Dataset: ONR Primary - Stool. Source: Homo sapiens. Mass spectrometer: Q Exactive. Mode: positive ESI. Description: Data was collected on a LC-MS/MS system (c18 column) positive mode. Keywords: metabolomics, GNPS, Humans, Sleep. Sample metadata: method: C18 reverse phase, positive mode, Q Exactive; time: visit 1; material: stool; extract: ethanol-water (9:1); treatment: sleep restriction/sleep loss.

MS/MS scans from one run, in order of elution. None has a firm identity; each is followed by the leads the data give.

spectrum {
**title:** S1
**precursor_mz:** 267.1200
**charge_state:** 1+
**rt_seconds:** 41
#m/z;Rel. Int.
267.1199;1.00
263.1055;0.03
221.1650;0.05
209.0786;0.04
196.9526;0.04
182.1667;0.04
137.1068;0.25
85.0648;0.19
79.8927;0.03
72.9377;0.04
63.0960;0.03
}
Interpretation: Low-mass fragments fit 137.1068 C8H13N2+, 85.0648 C5H9O+.

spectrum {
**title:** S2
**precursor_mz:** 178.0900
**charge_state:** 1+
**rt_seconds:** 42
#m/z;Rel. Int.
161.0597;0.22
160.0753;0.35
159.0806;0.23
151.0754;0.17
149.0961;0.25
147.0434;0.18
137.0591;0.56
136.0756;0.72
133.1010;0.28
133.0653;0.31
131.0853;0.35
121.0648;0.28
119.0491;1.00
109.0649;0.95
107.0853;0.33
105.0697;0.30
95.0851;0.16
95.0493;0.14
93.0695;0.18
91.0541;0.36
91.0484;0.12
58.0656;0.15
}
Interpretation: Low-mass fragments fit 58.0656 C3H8N+.

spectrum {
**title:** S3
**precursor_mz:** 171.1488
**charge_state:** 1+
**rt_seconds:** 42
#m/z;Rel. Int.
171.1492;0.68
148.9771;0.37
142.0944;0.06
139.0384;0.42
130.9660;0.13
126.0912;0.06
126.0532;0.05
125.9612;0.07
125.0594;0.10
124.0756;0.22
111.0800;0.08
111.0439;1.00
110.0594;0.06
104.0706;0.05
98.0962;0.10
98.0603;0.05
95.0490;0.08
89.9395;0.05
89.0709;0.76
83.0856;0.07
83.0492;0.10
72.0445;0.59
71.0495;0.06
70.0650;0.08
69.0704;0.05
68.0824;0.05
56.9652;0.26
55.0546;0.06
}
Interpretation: Composition C9H19N2O+; not identified further.

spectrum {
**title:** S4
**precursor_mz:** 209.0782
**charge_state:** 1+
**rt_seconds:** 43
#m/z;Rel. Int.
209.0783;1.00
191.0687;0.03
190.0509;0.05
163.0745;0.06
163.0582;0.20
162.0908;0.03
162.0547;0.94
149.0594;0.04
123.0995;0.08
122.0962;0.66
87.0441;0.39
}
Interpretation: Composition C9H14NaO4+; not identified further. Another ion of the same compound would help confirm this.

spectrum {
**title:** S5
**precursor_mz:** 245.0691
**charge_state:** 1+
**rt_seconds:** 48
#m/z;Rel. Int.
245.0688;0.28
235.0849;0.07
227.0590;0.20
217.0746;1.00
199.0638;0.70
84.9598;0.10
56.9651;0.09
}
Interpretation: Likely metal adduct ion.

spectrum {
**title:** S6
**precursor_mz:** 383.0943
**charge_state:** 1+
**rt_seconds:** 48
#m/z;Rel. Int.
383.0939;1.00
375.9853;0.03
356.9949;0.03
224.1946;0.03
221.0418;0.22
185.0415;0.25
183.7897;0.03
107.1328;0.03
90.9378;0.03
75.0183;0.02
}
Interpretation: Likely formula C15H20O10 ([M+Na]+, ion C15H20NaO10+).
Peaks:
- 185.0415 = C6H10NaO5+
- 221.0418 = C9H10NaO5+
- 383.0939 = C15H20NaO10+ precursor
Candidates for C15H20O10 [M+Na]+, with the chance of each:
- COc1cc(C(=O)OC2C(O)C(O)C(O)C(O)C2O)cc(OC)c1O (13%)
- Benzoic acid + 1O, 2MeO, O-Hex, COc1cc(C(=O)OC2OC(CO)C(O)C(O)C2O)cc(OC)c1O (7%)
- Glucosyringic acid, COc1cc(C(=O)O)cc(OC)c1OC1OC(CO)C(O)C(O)C1O (6%)
- COc1cc(C(=O)OC2OC(CO)C(O)C(O)C2O)cc(O)c1OC (5%)
- something else (69%)

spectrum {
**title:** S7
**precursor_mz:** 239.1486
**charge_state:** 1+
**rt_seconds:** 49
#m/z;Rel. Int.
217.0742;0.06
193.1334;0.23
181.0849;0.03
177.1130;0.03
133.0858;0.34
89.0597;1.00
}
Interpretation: [M+H]+ of C10H22O6, probably pentaethylene glycol, OCCOCCOCCOCCOCCO. Likely class: Organooxygen compounds.
Peaks:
- 89.0597 = C4H9O2+ (piece *CCOCCO)
- 133.0858 = C6H13O3+ (piece *CCOCCOCCO)
Candidates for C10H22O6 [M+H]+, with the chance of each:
- pentaethylene glycol, OCCOCCOCCOCCOCCO (87%)
- something else (13%)

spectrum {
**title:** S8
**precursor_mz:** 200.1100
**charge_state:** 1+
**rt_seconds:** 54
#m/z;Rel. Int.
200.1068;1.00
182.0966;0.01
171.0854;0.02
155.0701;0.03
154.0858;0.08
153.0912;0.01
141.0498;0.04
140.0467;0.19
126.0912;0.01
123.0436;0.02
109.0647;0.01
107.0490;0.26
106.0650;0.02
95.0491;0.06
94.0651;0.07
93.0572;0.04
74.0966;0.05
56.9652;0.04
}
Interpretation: Low-mass fragments fit 95.0491 C6H7O+, 94.0651 C6H8N+, 74.0966 C4H12N+.

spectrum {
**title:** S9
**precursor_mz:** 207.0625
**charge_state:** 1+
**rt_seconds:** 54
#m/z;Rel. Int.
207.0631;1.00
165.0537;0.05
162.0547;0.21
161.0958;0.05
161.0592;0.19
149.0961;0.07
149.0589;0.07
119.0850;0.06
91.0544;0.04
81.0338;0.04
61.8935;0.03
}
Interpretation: Best ion formula, uncertain: C9H12NaO4+. Another ion of the same compound would help confirm this.

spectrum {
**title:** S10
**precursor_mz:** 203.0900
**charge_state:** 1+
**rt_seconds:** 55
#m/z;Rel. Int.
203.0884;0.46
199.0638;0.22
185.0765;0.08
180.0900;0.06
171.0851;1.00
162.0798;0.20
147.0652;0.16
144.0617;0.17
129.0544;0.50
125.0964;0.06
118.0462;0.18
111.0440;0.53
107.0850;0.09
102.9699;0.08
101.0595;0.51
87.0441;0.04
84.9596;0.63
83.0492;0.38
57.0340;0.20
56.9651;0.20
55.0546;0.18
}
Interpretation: Low-mass fragments fit 147.0652 C6H11O4+, 129.0544 C6H9O3+, 111.0440 C6H7O2+, 101.0595 C5H9O2+, 83.0492 C5H7O+, 57.0340 C3H5O+, 55.0546 C4H7+.

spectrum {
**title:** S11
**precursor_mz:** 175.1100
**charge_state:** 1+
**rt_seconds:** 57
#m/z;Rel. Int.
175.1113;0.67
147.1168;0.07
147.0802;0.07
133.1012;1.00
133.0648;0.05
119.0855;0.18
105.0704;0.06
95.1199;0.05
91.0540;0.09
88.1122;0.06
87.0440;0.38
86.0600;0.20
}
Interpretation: Low-mass fragments fit 147.1168 C11H15+, 133.1012 C10H13+, 119.0855 C9H11+, 91.0540 C7H7+.

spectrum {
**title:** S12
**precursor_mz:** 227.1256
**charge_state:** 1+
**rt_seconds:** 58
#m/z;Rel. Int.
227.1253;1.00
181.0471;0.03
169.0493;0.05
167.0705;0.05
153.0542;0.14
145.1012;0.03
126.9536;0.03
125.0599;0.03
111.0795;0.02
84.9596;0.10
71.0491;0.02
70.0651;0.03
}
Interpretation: Low-mass fragments fit 169.0493 C8H9O4+, 167.0705 C9H11O3+, 153.0542 C8H9O3+, 71.0491 C4H7O+, 70.0651 C4H8N+. Possible markers: 70.0651 (proline immonium).

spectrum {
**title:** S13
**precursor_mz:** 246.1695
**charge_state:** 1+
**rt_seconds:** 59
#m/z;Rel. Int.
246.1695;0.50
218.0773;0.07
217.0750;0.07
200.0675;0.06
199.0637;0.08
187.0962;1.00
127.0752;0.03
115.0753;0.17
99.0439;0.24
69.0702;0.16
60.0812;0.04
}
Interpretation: Likely formula C12H24NO4 ([M]+, ion C12H24NO4+).
Peaks:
- 69.0702 = C5H9+
- 99.0439 = C5H7O2+
- 115.0753 = C6H11O2+
- 187.0962 = C9H15O4+ loss of C3H9N
- 246.1695 = C12H24NO4+ precursor

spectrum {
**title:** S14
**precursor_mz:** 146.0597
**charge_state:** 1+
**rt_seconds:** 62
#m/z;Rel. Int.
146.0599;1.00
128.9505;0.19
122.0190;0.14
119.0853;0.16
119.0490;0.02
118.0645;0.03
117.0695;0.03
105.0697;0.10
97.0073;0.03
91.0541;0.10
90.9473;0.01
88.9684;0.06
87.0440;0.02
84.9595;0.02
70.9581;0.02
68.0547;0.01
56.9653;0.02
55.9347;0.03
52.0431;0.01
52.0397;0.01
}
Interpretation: Composition C9H8NO+; not identified further.

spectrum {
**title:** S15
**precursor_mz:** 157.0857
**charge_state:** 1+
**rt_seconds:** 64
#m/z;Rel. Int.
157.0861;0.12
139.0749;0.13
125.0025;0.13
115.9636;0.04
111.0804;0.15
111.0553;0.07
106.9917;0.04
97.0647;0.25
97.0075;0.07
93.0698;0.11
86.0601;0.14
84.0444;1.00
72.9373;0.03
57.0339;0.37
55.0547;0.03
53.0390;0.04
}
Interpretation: Best ion formula, uncertain: C8H13O3+.
